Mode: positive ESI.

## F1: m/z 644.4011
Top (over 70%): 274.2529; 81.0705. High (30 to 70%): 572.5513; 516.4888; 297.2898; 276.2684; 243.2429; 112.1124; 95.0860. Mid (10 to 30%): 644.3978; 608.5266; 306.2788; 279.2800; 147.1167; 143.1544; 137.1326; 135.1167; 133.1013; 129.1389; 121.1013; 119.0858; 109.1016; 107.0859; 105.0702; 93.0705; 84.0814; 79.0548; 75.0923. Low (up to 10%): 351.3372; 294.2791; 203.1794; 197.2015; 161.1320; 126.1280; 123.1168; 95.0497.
Low-mass fragments fit 112.1124 C7H14N+, 109.1016 C8H13+, 95.0860 C7H11+, 84.0814 C5H10N+, 81.0705 C6H9+. Commonly read as 84.0814 (lysine or pipecolate immonium), though other structures fit. No formula scored well. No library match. Observed at 479 s.

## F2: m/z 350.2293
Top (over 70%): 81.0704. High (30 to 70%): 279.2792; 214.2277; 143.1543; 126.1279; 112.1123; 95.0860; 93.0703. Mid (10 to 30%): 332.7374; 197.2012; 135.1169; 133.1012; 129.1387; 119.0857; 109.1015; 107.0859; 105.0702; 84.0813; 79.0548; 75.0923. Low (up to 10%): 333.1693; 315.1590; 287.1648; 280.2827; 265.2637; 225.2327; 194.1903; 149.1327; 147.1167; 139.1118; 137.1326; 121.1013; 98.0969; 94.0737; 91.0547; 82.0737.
Low-mass fragments fit 143.1543 C8H19N2+, 126.1279 C8H16N+, 112.1123 C7H14N+, 93.0703 C7H9+, 81.0704 C6H9+. No formula scored well. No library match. Observed at 479 s.

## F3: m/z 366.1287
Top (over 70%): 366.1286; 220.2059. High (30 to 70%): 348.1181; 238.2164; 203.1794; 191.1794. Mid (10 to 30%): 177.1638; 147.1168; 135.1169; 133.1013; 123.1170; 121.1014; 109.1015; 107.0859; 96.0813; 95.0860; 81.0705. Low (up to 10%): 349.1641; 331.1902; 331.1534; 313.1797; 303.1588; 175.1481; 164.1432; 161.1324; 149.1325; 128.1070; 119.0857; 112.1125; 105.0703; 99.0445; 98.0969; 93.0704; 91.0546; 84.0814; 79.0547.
Mass differences fit H2O to 348.1181. Low-mass fragments fit 135.1169 C10H15+, 123.1170 C9H15+, 109.1015 C8H13+, 96.0813 C6H10N+, 95.0860 C7H11+. No formula scored well. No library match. Observed at 481 s.

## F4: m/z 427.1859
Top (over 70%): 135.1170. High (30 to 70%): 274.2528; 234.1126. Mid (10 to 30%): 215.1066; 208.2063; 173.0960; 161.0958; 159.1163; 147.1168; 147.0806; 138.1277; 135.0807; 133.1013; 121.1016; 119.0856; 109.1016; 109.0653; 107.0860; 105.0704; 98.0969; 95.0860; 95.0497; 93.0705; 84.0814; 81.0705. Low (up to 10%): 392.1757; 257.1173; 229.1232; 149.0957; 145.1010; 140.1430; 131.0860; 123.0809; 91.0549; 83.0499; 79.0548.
[M+H]+ of C23H26N2O6; best candidate, uncertain: CC(C)(c1ccc(OCC2CNC(=O)O2)cc1)c1ccc(OCC2CNC(=O)O2)cc1. A better scan would help confirm this. Confidence 0.50. Observed at 487 s.
Chance of each structure for C23H26N2O6 [M+H]+: CC(C)(c1ccc(OCC2CNC(=O)O2)cc1)c1ccc(OCC2CNC(=O)O2)cc1: 0.50; not listed: 0.50

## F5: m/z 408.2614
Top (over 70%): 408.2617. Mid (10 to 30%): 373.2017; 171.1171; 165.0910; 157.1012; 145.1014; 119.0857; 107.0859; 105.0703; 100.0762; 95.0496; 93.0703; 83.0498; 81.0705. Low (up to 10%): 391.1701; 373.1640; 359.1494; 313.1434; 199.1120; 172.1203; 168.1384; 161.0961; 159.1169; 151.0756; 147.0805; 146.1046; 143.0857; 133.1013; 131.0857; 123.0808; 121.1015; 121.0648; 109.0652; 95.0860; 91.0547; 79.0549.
Best ion formula, uncertain: C27H35O3+. What was isolated is the M+1 isotope of that ion. Confidence 0.64. Observed at 493 s.

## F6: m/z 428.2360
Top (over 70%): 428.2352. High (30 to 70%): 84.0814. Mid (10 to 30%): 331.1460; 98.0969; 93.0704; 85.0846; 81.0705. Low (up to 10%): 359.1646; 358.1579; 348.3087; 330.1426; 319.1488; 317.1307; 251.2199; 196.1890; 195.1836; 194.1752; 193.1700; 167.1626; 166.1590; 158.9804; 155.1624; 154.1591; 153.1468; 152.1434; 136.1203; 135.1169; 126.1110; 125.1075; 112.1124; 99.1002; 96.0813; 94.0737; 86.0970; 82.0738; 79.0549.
Low-mass fragments fit 135.1169 C10H15+, 98.0969 C6H12N+, 93.0704 C7H9+, 84.0814 C5H10N+, 81.0705 C6H9+. Commonly read as 84.0814 (lysine or pipecolate immonium), though other structures fit. No formula scored well. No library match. Observed at 499 s.

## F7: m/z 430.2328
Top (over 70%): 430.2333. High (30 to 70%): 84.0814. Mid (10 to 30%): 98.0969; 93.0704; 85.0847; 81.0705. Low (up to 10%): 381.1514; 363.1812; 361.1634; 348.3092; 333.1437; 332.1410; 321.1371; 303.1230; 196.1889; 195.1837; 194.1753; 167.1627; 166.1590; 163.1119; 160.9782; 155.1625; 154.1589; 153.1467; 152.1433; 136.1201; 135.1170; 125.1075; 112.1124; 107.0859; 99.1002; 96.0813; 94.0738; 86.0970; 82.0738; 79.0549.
Low-mass fragments fit 98.0969 C6H12N+, 93.0704 C7H9+, 86.0970 C5H12N+, 84.0814 C5H10N+, 81.0705 C6H9+. Commonly read as 86.0970 (leucine or isoleucine immonium), 84.0814 (lysine or pipecolate immonium), though other structures fit. No formula scored well. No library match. Observed at 500 s.

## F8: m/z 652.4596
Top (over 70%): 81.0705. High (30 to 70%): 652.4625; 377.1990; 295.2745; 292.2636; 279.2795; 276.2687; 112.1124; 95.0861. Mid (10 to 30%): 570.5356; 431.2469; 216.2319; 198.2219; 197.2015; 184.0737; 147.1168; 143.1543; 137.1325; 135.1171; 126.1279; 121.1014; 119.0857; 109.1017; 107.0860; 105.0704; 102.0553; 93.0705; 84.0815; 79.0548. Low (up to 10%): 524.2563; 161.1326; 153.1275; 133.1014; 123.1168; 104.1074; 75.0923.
Low-mass fragments fit 143.1543 C8H19N2+, 126.1279 C8H16N+, 112.1124 C7H14N+, 95.0861 C7H11+, 81.0705 C6H9+. No formula scored well. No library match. Observed at 510 s.

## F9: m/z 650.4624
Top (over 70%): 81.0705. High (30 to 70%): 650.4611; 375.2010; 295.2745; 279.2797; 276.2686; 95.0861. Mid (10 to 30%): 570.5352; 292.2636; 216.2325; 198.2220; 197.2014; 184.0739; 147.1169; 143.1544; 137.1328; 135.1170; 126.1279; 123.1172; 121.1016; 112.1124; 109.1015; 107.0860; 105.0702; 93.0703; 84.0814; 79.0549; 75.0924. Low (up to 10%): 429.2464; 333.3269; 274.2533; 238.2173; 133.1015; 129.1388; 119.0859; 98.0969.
Low-mass fragments fit 143.1544 C8H19N2+, 135.1170 C10H15+, 112.1124 C7H14N+, 95.0861 C7H11+, 81.0705 C6H9+. No formula scored well. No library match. Observed at 510 s.

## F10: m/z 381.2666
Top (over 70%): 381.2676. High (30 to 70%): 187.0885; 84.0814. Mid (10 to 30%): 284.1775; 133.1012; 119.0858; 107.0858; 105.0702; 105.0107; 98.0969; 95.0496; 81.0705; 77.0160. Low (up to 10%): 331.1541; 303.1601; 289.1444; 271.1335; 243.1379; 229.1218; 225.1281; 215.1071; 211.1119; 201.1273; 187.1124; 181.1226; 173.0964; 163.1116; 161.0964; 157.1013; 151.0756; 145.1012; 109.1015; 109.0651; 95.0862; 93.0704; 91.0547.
Low-mass fragments fit 107.0858 C8H11+, 105.0702 C8H9+, 98.0969 C6H12N+, 84.0814 C5H10N+, 81.0705 C6H9+. Commonly read as 84.0814 (lysine or pipecolate immonium), though other structures fit. No formula scored well. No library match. Observed at 519 s.

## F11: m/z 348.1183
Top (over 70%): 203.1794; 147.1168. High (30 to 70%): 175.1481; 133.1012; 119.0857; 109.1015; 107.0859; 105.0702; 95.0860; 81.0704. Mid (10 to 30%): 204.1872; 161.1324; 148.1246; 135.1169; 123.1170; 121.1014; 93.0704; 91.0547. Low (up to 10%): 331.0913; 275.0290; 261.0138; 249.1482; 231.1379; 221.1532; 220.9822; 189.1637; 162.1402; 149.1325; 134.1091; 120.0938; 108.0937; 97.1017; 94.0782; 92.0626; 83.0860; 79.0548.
Low-mass fragments fit 109.1015 C8H13+, 107.0859 C8H11+, 105.0702 C8H9+, 95.0860 C7H11+, 81.0704 C6H9+. No formula scored well. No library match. Observed at 528 s.

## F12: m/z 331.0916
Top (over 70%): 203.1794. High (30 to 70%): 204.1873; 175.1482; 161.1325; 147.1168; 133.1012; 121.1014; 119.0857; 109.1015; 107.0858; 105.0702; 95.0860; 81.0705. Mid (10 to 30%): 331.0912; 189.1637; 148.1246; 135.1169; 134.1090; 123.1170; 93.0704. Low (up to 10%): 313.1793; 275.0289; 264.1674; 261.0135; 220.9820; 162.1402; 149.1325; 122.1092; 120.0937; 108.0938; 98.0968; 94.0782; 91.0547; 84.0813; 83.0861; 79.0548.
Low-mass fragments fit 119.0857 C9H11+, 109.1015 C8H13+, 105.0702 C8H9+, 95.0860 C7H11+, 81.0705 C6H9+. No formula scored well. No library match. Observed at 529 s.

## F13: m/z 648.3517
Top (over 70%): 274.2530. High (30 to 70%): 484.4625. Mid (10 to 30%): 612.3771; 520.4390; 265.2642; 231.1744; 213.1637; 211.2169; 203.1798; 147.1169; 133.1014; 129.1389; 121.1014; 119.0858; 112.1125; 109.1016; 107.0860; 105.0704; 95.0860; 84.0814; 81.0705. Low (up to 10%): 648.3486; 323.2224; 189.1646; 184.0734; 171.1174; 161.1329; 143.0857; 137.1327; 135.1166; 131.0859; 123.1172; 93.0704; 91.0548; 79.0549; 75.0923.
Mass differences fit HCl to 612.3771. Low-mass fragments fit 147.1169 C11H15+, 105.0704 C8H9+, 95.0860 C7H11+, 84.0814 C5H10N+, 81.0705 C6H9+. Commonly read as 84.0814 (lysine or pipecolate immonium), though other structures fit. No formula scored well. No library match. Observed at 538 s.

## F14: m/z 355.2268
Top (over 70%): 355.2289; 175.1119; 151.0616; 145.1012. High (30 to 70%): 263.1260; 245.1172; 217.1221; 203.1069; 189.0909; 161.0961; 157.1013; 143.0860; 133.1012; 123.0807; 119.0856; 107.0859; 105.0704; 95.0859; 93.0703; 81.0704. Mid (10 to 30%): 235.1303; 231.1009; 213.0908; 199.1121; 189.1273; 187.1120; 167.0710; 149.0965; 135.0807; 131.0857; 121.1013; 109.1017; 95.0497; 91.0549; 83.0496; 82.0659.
The ion is C23H31O3+. A better scan would help confirm this. Confidence 0.97. Observed at 544 s.

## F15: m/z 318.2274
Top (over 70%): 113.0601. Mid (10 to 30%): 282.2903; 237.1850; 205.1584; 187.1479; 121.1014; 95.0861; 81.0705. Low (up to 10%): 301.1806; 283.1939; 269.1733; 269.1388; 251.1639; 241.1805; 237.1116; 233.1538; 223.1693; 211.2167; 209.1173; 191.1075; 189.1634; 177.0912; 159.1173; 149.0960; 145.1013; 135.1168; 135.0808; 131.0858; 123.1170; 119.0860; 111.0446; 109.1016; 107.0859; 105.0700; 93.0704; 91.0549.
Best ion formula, uncertain: C16H32NO5+. Confidence 0.60. Observed at 548 s.

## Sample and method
Source given for the study: environmental samples
Mass spectrometer: Q Exactive
Preparation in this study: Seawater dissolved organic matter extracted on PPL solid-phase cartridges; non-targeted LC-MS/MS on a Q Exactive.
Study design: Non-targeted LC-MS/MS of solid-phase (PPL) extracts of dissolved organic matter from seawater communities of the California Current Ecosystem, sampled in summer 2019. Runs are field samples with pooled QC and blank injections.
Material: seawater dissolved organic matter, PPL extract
Extract: PPL solid-phase extraction
Setting: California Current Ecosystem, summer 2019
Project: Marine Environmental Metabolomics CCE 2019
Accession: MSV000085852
